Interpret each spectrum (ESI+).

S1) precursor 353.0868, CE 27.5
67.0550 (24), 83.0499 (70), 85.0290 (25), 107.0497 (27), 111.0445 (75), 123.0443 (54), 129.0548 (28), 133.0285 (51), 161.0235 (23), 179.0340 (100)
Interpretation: C16H17O9+; most likely C16H16O9 as [M+H]+. No structure assigned.
Candidates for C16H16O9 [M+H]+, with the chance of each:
- Chlorogenoquinone (Not validated), O=C(C=CC1=CC(=O)C(=O)C=C1)OC1CC(O)(C(=O)O)CC(O)C1O 29%
- other 71%
Assigned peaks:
- 179.0340 C9H7O4+ (loss of C7H10O5)
- 161.0235 C9H5O3+ (loss of C7H12O6)
- 133.0285 C8H5O2+
- 129.0548 C6H9O3+
- 123.0443 C7H7O2+
- 111.0445 C6H7O2+
- 107.0497 C7H7O+
- 85.0290 C4H5O2+
- 83.0499 C5H7O+
- 67.0550 C5H7+

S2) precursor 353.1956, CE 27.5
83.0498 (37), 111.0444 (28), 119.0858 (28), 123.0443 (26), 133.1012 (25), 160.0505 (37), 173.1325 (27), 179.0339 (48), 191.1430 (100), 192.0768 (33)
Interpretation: Tentative composition C19H29O6+.
Assigned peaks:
- 191.1430 C13H19O+ (loss of C6H10O5)
- 179.0339 C9H7O4+ (loss of C10H22O2)
- 173.1325 C13H17+ (loss of C6H12O6)
- 133.1012 C10H13+
- 123.0443 C7H7O2+
- 119.0858 C9H11+
- 111.0444 C6H7O2+
- 83.0498 C5H7O+

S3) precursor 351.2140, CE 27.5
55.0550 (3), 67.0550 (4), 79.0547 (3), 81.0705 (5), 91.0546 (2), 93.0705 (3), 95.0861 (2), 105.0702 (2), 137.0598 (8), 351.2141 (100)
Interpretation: Tentative composition C18H32NaO5+.
Assigned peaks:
- 351.2141 C18H32NaO5+ precursor
- 137.0598 C8H9O2+
- 105.0702 C8H9+
- 95.0861 C7H11+
- 93.0705 C7H9+
- 91.0546 C7H7+
- 81.0705 C6H9+
- 79.0547 C6H7+
- 67.0550 C5H7+
- 55.0550 C4H7+

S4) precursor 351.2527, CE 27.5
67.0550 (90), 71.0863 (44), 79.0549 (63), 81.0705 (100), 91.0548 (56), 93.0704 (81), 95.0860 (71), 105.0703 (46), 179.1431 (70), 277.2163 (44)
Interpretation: A weak lead: MG 18:3;O, C21H36O5, [M+H-H2O]+.
Assigned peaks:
- 277.2163 C18H29O2+ (loss of C3H6O2)
- 179.1431 C12H19O+ (loss of C9H16O3)
- 105.0703 C8H9+
- 95.0860 C7H11+
- 93.0704 C7H9+
- 91.0548 C7H7+
- 81.0705 C6H9+
- 79.0549 C6H7+
- 71.0863 C5H11+
- 67.0550 C5H7+

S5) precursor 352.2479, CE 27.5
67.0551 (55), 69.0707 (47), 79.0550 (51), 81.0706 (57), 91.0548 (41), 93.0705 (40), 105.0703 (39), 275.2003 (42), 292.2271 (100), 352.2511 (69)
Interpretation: Neutral losses: C2H4O2 to 292.2271. Fragments with one fitting formula: 105.0703 C8H9+, 93.0705 C7H9+, 91.0548 C7H7+. Possible markers: 91.0548 (benzyl or tropylium).

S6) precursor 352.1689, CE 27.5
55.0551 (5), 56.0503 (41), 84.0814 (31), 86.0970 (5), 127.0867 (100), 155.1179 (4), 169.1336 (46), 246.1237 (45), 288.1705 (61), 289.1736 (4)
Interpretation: Formula candidates: C17H26N3O3S+ (77% of fragment height). The first would be C17H25N3O3S as [M+H]+. Assuming C17H26N3O3S+: fragments: 288.1705 C16H22N3O2+, 246.1237 C13H16N3O2+, 169.1336 C9H17N2O+, 155.1179 C8H15N2O+, 127.0867 C6H11N2O+, 86.0970 C5H12N+, 84.0814 C5H10N+, 56.0503 C3H6N+, 55.0551 C4H7+.

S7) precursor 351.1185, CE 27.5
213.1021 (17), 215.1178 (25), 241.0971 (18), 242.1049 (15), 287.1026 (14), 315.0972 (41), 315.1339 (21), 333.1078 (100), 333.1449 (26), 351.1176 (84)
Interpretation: C16H19N2O7+; most likely C16H18N2O7 as [M+H]+. No structure assigned.
Assigned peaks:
- 351.1176 C16H19N2O7+ precursor
- 333.1078 C16H17N2O6+ (loss of H2O)
- 287.1026 C15H15N2O4+ (loss of CH2O2 + H2O)
- 242.1049 C14H14N2O2+•
- 241.0971 C14H13N2O2+ (loss of C2H6O5)
- 215.1178 C13H15N2O+ (loss of C3H4O6)
- 213.1021 C13H13N2O+ (loss of C3H6O6)

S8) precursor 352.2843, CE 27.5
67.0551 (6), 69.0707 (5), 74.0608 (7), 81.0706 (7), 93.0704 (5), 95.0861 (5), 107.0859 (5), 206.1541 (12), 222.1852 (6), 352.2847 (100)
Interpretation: C21H38NO3+; most likely C21H37NO3 as [M+H]+. No structure assigned.
Assigned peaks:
- 352.2847 C21H38NO3+ precursor
- 222.1852 C14H24NO+ (loss of C7H14O2)
- 206.1541 C13H20NO+ (loss of C8H18O2)
- 107.0859 C8H11+
- 95.0861 C7H11+
- 93.0704 C7H9+
- 81.0706 C6H9+
- 74.0608 C3H8NO+
- 69.0707 C5H9+
- 67.0551 C5H7+

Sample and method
Source given for the study: Artocarpus heterophyllus
Instrument: Q Exactive
Project: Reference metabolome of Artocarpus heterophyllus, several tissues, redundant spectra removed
